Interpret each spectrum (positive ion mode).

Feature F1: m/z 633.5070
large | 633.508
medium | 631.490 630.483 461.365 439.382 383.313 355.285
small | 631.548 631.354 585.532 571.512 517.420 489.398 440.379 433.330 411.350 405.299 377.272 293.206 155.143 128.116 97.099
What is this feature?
Ion formula probably C37H70NaO6+. It comes off at 658 s.

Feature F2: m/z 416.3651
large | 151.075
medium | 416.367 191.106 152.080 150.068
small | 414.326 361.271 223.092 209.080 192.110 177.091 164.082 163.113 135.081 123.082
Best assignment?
Candidate ion formulas, none certain: C24H51NO2P+, score 0.11. It comes off at 659 s.

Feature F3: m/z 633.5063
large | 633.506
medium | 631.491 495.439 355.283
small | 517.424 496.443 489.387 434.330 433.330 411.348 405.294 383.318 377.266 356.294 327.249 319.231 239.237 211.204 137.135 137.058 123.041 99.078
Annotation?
Ion formula probably C37H70NaO6+. It comes off at 666 s.

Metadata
Source given for the study: food metagenome
Mass spectrometer: maXis
Study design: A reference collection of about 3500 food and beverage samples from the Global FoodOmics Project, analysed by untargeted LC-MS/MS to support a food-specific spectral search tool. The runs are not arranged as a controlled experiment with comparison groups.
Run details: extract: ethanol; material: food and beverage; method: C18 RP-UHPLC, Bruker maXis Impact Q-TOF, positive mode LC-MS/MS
Project: Global Foodomics dataset 3500
Keywords: food
